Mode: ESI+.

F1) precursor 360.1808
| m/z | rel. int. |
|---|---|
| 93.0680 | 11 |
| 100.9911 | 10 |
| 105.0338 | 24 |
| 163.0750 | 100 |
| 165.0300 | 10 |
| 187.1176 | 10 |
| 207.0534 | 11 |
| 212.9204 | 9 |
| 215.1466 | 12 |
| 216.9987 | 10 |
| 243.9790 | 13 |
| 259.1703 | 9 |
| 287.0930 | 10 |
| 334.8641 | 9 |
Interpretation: Tentative composition C20H26NO5+. (p = 0.81). tR 4.2 min.
Possible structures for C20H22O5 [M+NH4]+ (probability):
  Di(propylene glycol) dibenzoate, CC(COCC(C)OC(=O)c1ccccc1)OC(=O)c1ccccc1: 21%
  something else: 79%
Peaks:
  287.0930: C16H15O5+ (C4H11N lost)
  259.1703: C17H23O2+
  207.0534: C10H9NO4+•
  163.0750: C10H11O2+
  105.0338: C7H5O+

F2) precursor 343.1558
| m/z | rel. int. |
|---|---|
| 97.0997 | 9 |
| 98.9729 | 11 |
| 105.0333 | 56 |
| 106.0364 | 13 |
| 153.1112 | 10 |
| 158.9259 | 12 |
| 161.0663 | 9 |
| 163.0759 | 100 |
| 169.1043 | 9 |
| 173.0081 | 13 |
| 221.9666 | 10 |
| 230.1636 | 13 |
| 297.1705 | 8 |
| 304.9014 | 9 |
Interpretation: [M+H]+ of C20H22O5; probably Di(propylene glycol) dibenzoate, CC(COCC(C)OC(=O)c1ccccc1)OC(=O)c1ccccc1 or a near isomer. (p = 0.74). tR 5.8 min.
Possible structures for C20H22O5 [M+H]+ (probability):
  Di(propylene glycol) dibenzoate, CC(COCC(C)OC(=O)c1ccccc1)OC(=O)c1ccccc1: 43%
  2-(2-benzoyloxypropoxy)propyl benzoate, CC(COC(=O)c1ccccc1)OCC(C)OC(=O)c1ccccc1: 23%
  3-(3-benzoyloxypropoxy)propyl benzoate, O=C(OCCCOCCCOC(=O)c1ccccc1)c1ccccc1: 8%
  something else: 26%
Peaks:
  163.0759: C10H11O2+
  105.0333: C7H5O+

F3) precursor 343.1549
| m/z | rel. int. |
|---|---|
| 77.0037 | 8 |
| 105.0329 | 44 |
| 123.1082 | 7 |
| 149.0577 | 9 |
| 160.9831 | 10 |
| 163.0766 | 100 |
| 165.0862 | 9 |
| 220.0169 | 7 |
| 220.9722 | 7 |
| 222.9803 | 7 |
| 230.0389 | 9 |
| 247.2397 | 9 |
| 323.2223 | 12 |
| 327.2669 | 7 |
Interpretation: [M+H]+ of C20H22O5; best candidate, uncertain: Di(propylene glycol) dibenzoate, CC(COCC(C)OC(=O)c1ccccc1)OC(=O)c1ccccc1. (p = 0.57). tR 4.9 min.
Possible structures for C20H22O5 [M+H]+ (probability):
  Di(propylene glycol) dibenzoate, CC(COCC(C)OC(=O)c1ccccc1)OC(=O)c1ccccc1: 57%
  3-(3-benzoyloxypropoxy)propyl benzoate, O=C(OCCCOCCCOC(=O)c1ccccc1)c1ccccc1: 10%
  2-(2-benzoyloxypropoxy)propyl benzoate, CC(COC(=O)c1ccccc1)OCC(C)OC(=O)c1ccccc1: 9%
  something else: 24%
Peaks:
  163.0766: C10H11O2+
  105.0329: C7H5O+

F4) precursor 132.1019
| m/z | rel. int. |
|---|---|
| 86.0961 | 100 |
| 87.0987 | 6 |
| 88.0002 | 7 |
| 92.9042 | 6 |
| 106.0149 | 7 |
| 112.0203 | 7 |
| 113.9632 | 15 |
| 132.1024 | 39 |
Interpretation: Likely formula C6H13NO2 ([M+H]+, ion C6H14NO2+). A better scan would help confirm this. (p = 0.90). tR 5.6 min.
Possible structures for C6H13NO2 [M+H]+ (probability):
  Isoleucine, CCC(C)C(N)C(=O)O: 23%
  Leucine, CC(C)CC(N)C(=O)O: 5%
  something else: 72%
Peaks:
  132.1024: C6H14NO2+ precursor
  86.0961: C5H12N+ (CH2O2 lost)

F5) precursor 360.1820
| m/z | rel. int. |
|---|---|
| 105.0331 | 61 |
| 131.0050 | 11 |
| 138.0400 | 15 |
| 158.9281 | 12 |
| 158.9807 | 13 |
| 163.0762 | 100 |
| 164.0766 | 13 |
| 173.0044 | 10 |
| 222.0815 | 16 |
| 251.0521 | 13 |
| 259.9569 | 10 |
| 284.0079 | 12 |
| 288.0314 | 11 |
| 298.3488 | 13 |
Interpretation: Likely formula C20H25NO5 ([M+H]+, ion C20H26NO5+). (p = 0.81). tR 4.2 min.
Possible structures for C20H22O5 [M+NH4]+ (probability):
  Di(propylene glycol) dibenzoate, CC(COCC(C)OC(=O)c1ccccc1)OC(=O)c1ccccc1: 15%
  2-(2-benzoyloxypropoxy)propyl benzoate, CC(COC(=O)c1ccccc1)OCC(C)OC(=O)c1ccccc1: 4%
  something else: 81%
Peaks:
  163.0762: C10H11O2+
  138.0400: C3H8NO5+
  105.0331: C7H5O+

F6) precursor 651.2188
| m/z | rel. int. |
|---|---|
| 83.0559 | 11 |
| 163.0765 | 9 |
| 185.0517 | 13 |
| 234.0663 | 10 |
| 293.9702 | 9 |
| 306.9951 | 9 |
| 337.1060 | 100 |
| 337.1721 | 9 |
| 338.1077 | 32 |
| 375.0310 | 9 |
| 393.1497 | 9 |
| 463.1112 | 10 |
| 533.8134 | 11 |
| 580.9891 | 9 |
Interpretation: Tentative composition C36H36NaO10+. A better scan would help confirm this. (p = 0.66). tR 5.1 min.
Peaks:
  375.0310: C15H12NaO10+
  163.0765: C10H11O2+

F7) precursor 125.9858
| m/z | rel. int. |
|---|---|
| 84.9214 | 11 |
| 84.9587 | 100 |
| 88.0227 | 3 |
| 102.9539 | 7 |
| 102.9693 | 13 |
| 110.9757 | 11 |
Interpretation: Likely calcium adduct ion: CaC3H4NO2+. (p = 0.65). tR 4.7 min.

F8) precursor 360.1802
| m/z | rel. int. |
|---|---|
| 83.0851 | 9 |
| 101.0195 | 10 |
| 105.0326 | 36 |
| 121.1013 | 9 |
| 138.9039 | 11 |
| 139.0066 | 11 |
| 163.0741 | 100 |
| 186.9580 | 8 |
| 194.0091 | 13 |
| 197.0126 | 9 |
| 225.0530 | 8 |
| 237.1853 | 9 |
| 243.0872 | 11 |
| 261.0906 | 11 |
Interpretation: The ion is C20H26NO5+. A better scan would help confirm this. tR 4.2 min.

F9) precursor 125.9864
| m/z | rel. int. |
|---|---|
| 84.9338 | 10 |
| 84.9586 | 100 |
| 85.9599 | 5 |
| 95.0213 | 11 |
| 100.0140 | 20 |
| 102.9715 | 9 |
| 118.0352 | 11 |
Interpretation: Likely inorganic or metal-containing ion. A better scan would help confirm this. (p = 0.55). tR 5.2 min.

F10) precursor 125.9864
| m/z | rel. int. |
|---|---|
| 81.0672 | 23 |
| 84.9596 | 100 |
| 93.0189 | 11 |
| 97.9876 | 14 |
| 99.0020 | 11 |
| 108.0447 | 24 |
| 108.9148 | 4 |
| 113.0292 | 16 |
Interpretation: Likely inorganic or metal-containing ion. (p = 0.80). tR 4.7 min.

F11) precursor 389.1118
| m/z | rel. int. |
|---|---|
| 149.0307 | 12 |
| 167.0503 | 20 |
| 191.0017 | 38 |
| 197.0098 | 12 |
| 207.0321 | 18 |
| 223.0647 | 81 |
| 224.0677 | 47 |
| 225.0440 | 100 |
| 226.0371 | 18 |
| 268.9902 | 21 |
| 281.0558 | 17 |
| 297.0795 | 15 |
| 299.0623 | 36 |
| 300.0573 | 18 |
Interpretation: Tentative composition C20H16F3N2O3+. (p = 0.66). tR 5.7 min.
Peaks:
  297.0795: C17H12FNO3+•
  225.0440: C13H7NO3+•
  224.0677: C12H9F3N+

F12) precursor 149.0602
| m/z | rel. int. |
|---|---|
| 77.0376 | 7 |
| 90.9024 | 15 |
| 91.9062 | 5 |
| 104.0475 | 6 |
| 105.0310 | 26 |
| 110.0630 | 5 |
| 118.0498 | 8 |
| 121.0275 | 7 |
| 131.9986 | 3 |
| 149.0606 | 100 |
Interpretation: Likely formula C9H8O2 ([M+H]+, ion C9H9O2+). tR 5.4 min.

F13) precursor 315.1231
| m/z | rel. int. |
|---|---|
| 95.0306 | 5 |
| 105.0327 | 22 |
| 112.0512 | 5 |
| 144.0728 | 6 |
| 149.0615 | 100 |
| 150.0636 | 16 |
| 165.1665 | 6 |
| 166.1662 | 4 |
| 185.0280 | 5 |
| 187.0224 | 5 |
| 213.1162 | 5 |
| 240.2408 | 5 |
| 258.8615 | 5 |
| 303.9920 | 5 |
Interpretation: The ion is C18H19O5+. A better scan would help confirm this. Some main peaks are unassigned, so the spectrum may be mixed. tR 5.4 min.

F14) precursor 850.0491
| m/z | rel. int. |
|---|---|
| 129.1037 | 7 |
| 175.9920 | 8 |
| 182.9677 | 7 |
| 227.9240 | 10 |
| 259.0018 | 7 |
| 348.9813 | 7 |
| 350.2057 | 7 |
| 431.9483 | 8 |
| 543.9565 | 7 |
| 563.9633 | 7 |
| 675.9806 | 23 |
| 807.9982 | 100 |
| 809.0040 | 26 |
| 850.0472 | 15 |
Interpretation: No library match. No confident formula. Losses from the precursor: C3H6 to 807.9982. Fragments with one fitting formula: 129.1037 C6H13N2O+. tR 4.5 min.

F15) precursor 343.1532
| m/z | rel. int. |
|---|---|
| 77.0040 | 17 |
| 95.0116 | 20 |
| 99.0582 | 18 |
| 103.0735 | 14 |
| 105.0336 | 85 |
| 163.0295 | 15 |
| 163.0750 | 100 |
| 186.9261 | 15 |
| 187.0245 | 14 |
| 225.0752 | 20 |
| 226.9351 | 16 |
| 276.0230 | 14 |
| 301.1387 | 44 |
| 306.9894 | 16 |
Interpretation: [M+H]+ of C20H22O5; probably Di(propylene glycol) dibenzoate, CC(COCC(C)OC(=O)c1ccccc1)OC(=O)c1ccccc1 or a near isomer. Some main peaks are unassigned, so the spectrum may be mixed. tR 5.7 min.

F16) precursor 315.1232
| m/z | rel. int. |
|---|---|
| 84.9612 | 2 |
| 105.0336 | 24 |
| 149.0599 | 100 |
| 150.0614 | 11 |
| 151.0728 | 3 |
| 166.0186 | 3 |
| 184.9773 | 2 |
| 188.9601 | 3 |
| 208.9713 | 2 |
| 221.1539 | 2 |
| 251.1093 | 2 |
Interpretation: [M+H]+ of C18H18O5; a weak lead is Diethylene glycol dibenzoate, O=C(OCCOCCOC(=O)c1ccccc1)c1ccccc1 or something close to it. A better scan would help confirm this. (p = 0.69). tR 4.3 min.
Possible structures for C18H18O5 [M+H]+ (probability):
  Diethylene glycol dibenzoate, O=C(OCCOCCOC(=O)c1ccccc1)c1ccccc1: 39%
  something else: 61%
Peaks:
  149.0599: C9H9O2+
  105.0336: C7H5O+

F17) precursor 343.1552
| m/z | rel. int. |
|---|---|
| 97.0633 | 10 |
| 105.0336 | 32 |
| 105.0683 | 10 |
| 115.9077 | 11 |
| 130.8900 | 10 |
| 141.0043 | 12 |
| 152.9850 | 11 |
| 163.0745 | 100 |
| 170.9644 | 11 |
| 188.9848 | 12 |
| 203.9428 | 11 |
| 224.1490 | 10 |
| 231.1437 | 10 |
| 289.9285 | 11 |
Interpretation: [M+H]+ of C20H22O5; probably Di(propylene glycol) dibenzoate, CC(COCC(C)OC(=O)c1ccccc1)OC(=O)c1ccccc1 or a near isomer. (p = 0.74). tR 5.1 min.
Possible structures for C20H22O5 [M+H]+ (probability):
  Di(propylene glycol) dibenzoate, CC(COCC(C)OC(=O)c1ccccc1)OC(=O)c1ccccc1: 43%
  2-(2-benzoyloxypropoxy)propyl benzoate, CC(COC(=O)c1ccccc1)OCC(C)OC(=O)c1ccccc1: 6%
  3-(3-benzoyloxypropoxy)propyl benzoate, O=C(OCCCOCCCOC(=O)c1ccccc1)c1ccccc1: 5%
  something else: 46%
Peaks:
  163.0745: C10H11O2+
  105.0336: C7H5O+

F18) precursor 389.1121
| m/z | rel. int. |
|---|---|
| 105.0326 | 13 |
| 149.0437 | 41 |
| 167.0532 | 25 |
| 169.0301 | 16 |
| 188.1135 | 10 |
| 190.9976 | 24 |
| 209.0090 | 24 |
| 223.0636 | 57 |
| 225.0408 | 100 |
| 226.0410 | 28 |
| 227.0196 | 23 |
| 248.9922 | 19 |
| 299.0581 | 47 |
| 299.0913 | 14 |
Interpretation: Tentative composition C20H16F3N2O3+. (p = 0.66). tR 5.7 min.
Peaks:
  169.0301: C8H6FO3+
  167.0532: C9H7F2N+•
  105.0326: C7H5O+

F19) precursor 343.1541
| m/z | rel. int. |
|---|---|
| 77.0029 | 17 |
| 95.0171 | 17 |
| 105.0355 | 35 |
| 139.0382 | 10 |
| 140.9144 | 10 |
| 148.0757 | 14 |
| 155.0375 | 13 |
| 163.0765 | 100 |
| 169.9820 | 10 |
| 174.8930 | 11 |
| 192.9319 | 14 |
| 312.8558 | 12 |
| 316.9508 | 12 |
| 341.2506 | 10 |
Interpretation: [M+H]+ of C20H22O5; probably Di(propylene glycol) dibenzoate, CC(COCC(C)OC(=O)c1ccccc1)OC(=O)c1ccccc1 or a near isomer. Some main peaks are unassigned, so the spectrum may be mixed. tR 4.6 min.

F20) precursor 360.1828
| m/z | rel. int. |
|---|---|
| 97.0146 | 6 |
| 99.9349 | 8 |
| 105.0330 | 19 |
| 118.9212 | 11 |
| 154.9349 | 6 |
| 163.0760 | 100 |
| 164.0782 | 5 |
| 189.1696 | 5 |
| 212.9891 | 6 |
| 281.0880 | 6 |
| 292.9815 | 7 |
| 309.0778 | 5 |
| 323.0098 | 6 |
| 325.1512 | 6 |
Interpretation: The ion is C20H26NO5+. A better scan would help confirm this. (p = 0.96). tR 4.3 min.
Peaks:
  163.0760: C10H11O2+
  105.0330: C7H5O+

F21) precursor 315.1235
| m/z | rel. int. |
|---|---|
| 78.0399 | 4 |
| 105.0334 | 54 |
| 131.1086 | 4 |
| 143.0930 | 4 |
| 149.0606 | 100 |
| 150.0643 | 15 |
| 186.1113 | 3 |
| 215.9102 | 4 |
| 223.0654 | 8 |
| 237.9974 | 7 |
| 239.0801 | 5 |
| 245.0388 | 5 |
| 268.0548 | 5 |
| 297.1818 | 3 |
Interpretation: [M+H]+ of C18H18O5; a weak lead is Diethylene glycol dibenzoate, O=C(OCCOCCOC(=O)c1ccccc1)c1ccccc1 or something close to it. A better scan would help confirm this. (p = 0.53). tR 5.4 min.
Possible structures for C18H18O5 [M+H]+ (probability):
  Diethylene glycol dibenzoate, O=C(OCCOCCOC(=O)c1ccccc1)c1ccccc1: 39%
  something else: 61%
Peaks:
  149.0606: C9H9O2+
  105.0334: C7H5O+

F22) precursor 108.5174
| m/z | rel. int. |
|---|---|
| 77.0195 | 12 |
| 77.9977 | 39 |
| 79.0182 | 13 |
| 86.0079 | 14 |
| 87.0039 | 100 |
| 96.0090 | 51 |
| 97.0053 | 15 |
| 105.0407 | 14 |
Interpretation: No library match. No confident formula. tR 5.7 min.

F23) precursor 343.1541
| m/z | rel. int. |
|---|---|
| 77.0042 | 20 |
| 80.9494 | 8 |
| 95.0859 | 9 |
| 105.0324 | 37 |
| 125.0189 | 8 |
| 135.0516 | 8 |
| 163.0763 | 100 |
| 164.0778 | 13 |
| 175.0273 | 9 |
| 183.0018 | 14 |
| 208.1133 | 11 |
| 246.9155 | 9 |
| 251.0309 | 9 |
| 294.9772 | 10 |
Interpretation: [M+H]+ of C20H22O5; best candidate, uncertain: Di(propylene glycol) dibenzoate, CC(COCC(C)OC(=O)c1ccccc1)OC(=O)c1ccccc1. Likely class: Benzene and substituted derivatives. (p = 0.54). tR 4.6 min.
Possible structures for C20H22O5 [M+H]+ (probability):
  Di(propylene glycol) dibenzoate, CC(COCC(C)OC(=O)c1ccccc1)OC(=O)c1ccccc1: 54%
  2-(2-benzoyloxypropoxy)propyl benzoate, CC(COC(=O)c1ccccc1)OCC(C)OC(=O)c1ccccc1: 7%
  3-(3-benzoyloxypropoxy)propyl benzoate, O=C(OCCCOCCCOC(=O)c1ccccc1)c1ccccc1: 6%
  something else: 33%
Peaks:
  163.0763: C10H11O2+
  105.0324: C7H5O+
  95.0859: C7H11+

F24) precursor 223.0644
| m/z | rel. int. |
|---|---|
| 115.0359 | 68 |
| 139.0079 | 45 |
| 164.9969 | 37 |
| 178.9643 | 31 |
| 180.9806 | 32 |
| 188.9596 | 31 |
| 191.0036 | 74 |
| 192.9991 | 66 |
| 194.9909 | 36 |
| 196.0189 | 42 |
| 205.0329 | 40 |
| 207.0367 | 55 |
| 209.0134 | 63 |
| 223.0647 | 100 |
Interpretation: Tentative composition C9H19S3+. A better scan would help confirm this. Some main peaks are unassigned, so the spectrum may be mixed. tR 4.8 min.

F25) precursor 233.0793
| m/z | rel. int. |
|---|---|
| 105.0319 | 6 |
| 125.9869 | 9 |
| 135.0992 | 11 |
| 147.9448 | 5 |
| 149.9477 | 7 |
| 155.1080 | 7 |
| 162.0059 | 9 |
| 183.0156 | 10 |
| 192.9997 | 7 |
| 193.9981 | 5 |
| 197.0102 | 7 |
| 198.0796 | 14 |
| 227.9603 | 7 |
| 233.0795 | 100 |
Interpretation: Tentative composition C11H14NaO4+. A better scan would help confirm this. tR 4.4 min.

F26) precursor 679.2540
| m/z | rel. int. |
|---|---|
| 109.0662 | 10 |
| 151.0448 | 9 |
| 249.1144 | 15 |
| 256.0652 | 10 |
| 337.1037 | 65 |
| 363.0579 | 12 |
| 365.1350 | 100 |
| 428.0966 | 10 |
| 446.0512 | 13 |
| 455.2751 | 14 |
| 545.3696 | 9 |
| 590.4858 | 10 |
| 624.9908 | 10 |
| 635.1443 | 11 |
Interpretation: Tentative composition C38H40NaO10+. Another ion of the same compound would help confirm this. (p = 0.54). tR 5.0 min.
Peaks:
  249.1144: C14H17O4+
  109.0662: C7H9O+

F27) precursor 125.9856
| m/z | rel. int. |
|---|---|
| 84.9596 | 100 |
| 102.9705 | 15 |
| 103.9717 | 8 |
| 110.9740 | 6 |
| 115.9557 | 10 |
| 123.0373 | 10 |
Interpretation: Likely calcium adduct ion: CaC3H4NO2+. (p = 0.65). tR 4.7 min.

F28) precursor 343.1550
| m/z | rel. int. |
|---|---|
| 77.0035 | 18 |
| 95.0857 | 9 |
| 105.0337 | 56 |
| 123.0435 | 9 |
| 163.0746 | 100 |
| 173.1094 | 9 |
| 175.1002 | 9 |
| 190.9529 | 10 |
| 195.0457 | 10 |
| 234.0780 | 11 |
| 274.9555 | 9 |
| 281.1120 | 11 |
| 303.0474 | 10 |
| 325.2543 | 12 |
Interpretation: [M+H]+ of C20H22O5; best candidate, uncertain: Di(propylene glycol) dibenzoate, CC(COCC(C)OC(=O)c1ccccc1)OC(=O)c1ccccc1. (p = 0.51). tR 4.6 min.
Possible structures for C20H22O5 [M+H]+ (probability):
  Di(propylene glycol) dibenzoate, CC(COCC(C)OC(=O)c1ccccc1)OC(=O)c1ccccc1: 51%
  3-(3-benzoyloxypropoxy)propyl benzoate, O=C(OCCCOCCCOC(=O)c1ccccc1)c1ccccc1: 12%
  2-(2-benzoyloxypropoxy)propyl benzoate, CC(COC(=O)c1ccccc1)OCC(C)OC(=O)c1ccccc1: 6%
  something else: 31%
Peaks:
  195.0457: C13H7O2+
  163.0746: C10H11O2+
  123.0435: C7H7O2+
  105.0337: C7H5O+
  95.0857: C7H11+

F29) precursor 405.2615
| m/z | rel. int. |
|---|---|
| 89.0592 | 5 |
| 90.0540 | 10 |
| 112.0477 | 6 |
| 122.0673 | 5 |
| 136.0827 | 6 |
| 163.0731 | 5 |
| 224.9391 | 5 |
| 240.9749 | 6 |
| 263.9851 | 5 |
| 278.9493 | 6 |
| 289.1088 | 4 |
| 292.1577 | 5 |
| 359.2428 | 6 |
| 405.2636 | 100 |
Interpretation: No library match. No confident formula. Fragments with one fitting formula: 90.0540 C3H8NO2+, 89.0592 C4H9O2+. Possible markers: 89.0592 (polyethylene glycol unit). tR 5.4 min.

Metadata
MS platform: maXis
Run type: blank
Study: CMI - UVA Fecal Metabolomics 10.11.2018
MassIVE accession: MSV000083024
